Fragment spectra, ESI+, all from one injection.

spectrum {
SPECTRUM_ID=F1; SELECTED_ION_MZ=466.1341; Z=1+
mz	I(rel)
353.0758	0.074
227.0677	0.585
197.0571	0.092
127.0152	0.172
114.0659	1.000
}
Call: No confident match or formula. tR 2.3 min.

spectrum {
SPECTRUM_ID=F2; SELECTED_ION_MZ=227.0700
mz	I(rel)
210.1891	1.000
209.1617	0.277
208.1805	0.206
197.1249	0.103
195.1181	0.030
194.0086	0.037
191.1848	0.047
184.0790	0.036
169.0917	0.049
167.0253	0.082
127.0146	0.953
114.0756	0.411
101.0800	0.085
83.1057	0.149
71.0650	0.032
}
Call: Ion formula probably C12H12NaO3+. This ion alone may not settle the call. Much of the strong signal is not assigned to this ion. tR 2.3 min.

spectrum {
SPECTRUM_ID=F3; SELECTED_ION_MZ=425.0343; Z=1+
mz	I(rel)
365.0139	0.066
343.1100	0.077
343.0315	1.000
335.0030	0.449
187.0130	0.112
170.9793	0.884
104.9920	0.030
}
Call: Tentative formulas, best first: C11H14N4O12P+ 0.22. tR 2.6 min.

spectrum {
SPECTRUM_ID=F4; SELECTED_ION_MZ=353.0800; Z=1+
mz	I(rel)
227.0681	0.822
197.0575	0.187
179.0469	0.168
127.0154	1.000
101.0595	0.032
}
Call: Ion C9H23O10P2+, likely [M+H]+ of C9H22O10P2; structure open. tR 2.7 min.
Candidates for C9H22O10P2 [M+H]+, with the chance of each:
18% COP(=O)(OC)OCC(CO)(CO)COP(=O)(OC)OC (in silico)
82% not listed

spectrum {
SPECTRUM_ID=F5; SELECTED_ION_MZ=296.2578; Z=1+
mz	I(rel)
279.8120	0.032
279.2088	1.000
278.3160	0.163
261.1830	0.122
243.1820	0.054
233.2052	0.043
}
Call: Ion formula probably C18H34NO2+. Much of the strong signal is not assigned to this ion. tR 3.5 min.

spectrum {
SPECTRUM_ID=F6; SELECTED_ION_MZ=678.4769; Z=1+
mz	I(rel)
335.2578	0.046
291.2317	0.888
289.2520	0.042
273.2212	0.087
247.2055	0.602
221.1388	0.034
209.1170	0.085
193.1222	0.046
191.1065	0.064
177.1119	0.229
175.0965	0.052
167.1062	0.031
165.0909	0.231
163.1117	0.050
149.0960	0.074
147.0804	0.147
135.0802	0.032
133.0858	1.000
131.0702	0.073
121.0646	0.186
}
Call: [M+NH4]+ of C35H64O11; a weak lead is CCCCCCCCCc1ccc(OCCOCCOCCOCCOCCOCCOCCOCCOCCOCCO)cc1 or something close to it. Likely class: Phenol ethers. A better scan would help confirm this. tR 6.3 min.
Candidates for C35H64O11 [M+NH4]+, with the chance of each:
30% CCCCCCCCCc1ccc(OCCOCCOCCOCCOCCOCCOCCOCCOCCOCCO)cc1
5% CC(C)CC(C)CC(C)c1ccc(OCCOCCOCCOCCOCCOCCOCCOCCOCCOCCO)cc1
5% CCC(C)CCC(CC)c1ccc(OCCOCCOCCOCCOCCOCCOCCOCCOCCOCCO)cc1
3% CCCCCCC(C)(C)c1ccc(OCCOCCOCCOCCOCCOCCOCCOCCOCCOCCO)cc1
3% CC(C)CCCCCCc1ccc(OCCOCCOCCOCCOCCOCCOCCOCCOCCOCCO)cc1
54% not listed

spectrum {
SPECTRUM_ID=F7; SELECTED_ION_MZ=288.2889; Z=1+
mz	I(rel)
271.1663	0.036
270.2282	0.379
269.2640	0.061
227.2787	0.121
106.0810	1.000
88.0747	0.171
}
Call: Ion formula probably C17H38NO2+. A better scan would help confirm this. tR 7.2 min.

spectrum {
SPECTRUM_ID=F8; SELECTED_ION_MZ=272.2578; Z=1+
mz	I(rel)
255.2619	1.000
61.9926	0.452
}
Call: Ion formula probably C16H34NO2+. Much of the strong signal is not assigned to this ion. tR 7.2 min.

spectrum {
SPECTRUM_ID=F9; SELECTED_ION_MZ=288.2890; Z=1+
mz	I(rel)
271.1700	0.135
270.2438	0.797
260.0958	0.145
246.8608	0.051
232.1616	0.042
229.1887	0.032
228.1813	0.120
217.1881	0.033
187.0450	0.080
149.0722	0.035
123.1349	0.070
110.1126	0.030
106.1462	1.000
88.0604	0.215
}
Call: Ion formula probably C17H38NO2+. A better scan would help confirm this. tR 7.5 min.

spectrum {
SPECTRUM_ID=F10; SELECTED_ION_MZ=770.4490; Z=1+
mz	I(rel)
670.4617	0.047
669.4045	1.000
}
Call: Ion formula probably C43H64NO11+. tR 8.2 min.
Candidates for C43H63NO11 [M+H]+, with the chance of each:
48% selamectin, COC1CC(OC2C(C)=CCC3CC(CC4(CCC(C)C(C5CCCCC5)O4)O3)OC(=O)C3C=C(C)C(=NO)C4OCC(=CC=CC2C)C34O)OC(C)C1O
52% not listed

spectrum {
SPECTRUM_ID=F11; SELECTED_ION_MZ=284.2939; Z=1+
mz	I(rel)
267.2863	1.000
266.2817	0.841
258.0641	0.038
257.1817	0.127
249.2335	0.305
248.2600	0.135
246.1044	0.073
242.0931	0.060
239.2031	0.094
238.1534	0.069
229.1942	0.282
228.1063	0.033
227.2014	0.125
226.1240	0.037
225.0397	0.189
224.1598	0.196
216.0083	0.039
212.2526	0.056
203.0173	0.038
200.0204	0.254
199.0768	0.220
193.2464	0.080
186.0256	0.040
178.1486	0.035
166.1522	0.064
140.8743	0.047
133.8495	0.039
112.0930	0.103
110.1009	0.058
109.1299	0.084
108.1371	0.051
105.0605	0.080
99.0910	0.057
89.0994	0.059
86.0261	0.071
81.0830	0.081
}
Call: Mass differences fit H2O to 266.2817. Ion formula probably C18H38NO+. tR 10.5 min.

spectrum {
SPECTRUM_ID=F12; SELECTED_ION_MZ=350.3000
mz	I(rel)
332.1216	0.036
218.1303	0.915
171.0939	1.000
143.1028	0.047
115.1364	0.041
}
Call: The ion is C20H41NNaO2+. This ion alone may not settle the call. tR 10.8 min.

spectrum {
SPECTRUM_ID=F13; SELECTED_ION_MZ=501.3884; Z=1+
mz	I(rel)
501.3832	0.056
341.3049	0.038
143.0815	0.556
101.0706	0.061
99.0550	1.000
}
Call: Low-mass fragments fit 101.0706 C4H9N2O+, 99.0550 C4H7N2O+. Tentative formulas, best first: C27H53N2O6+ 0.29. tR 11.3 min.

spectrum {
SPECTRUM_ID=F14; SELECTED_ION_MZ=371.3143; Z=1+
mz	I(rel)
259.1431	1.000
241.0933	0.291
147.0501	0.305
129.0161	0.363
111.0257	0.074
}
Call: The ion is C22H43O4+. A better scan would help confirm this. Much of the strong signal is not assigned to this ion. tR 12.0 min.

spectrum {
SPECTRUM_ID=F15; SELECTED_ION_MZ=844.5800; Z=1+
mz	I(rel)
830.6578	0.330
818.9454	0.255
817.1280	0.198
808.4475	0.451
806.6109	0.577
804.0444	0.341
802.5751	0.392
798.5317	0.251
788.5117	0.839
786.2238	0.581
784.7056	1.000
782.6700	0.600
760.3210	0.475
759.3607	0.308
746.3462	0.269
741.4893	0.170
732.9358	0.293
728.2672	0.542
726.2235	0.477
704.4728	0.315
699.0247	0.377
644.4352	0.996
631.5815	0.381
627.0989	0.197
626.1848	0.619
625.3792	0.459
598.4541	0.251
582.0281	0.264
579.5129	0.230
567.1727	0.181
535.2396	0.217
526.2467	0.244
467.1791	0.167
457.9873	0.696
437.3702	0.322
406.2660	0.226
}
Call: Mass differences fit C2H6O to 798.5317, C4H8 to 788.5117. tR 14.4 min.

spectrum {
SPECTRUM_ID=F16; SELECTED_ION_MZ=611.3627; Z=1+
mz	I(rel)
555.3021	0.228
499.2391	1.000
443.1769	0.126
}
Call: Mass differences fit C4H8 to 555.3021. Ion formula probably C40H52O3P+. Likely class: Benzene and substituted derivatives. tR 16.6 min.
Candidates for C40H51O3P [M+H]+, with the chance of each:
10% CC(C)(C)c1ccc(OP(Oc2ccc(-c3ccccc3)cc2)Oc2ccc(C(C)(C)C)cc2C(C)(C)C)c(C(C)(C)C)c1 (in silico)
90% not listed

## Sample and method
Instrument: LTQ Velos ETD
Study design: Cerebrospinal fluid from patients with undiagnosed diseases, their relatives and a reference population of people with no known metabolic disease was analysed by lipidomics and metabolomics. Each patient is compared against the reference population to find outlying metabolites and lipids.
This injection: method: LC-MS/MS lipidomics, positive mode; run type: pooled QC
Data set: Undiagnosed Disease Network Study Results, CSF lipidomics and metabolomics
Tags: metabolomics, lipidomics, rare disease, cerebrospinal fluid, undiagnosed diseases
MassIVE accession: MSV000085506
